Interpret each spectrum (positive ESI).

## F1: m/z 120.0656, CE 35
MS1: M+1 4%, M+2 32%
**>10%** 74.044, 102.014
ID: Ion formula C4H10NO3+; adduct and structure open. Some main peaks are unassigned, so the spectrum may be mixed. Retention time: 356 s.

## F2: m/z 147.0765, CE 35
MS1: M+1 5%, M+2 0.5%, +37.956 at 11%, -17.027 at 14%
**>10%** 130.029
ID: Tentative composition C5H11N2O3+. This scan alone may not settle the call. Some main peaks are unassigned, so the spectrum may be mixed. Retention time: 355 s.

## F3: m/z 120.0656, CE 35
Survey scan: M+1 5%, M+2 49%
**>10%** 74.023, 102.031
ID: Tentative composition C4H10NO3+. This scan alone may not settle the call. Retention time: 355 s.
Peak assignments: 74.023 C2H4NO2+ (loss of C2H6O)
Candidates for C4H9NO3 [M+H]+, with the chance of each: threonine, CC(O)C(N)C(=O)O 0.16; Homoserine, NC(CCO)C(=O)O 0.07; none of these 0.77

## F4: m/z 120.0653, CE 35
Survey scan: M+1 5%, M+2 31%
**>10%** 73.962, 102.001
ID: Ion formula C4H10NO3+; adduct and structure open. This scan alone may not settle the call. Some main peaks are unassigned, so the spectrum may be mixed. Retention time: 360 s.

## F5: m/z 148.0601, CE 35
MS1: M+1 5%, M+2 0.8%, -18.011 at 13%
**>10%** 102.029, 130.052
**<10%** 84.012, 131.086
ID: Tentative composition C5H10NO4+. Retention time: 359 s.

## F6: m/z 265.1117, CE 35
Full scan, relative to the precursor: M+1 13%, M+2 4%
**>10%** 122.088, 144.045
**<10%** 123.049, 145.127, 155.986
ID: Tentative composition C12H17N4OS+. This scan alone may not settle the call. Retention time: 356 s.

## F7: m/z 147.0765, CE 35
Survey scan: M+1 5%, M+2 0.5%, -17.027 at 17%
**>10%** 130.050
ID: Tentative composition C5H11N2O3+. This scan alone may not settle the call. Retention time: 357 s.
Peak assignments: 130.050 C5H8NO3+ (loss of NH3)

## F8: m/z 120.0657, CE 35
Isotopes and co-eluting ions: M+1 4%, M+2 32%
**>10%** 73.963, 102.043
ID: Tentative composition C4H10NO3+. This scan alone may not settle the call. Some main peaks are unassigned, so the spectrum may be mixed. Retention time: 358 s.

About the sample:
Listed for the study as a whole: Physcomitrium patens, blank sample
MS platform: LTQ-Orbitrap XL (Thermo Fisher Scientific)
This injection: tissue: gametophore; treatment: 34S treatment; strain: Gransden; organism: Physcomitrium patens
Study: Physcomitrella patens metabolite analysis using stable isotopes
Repository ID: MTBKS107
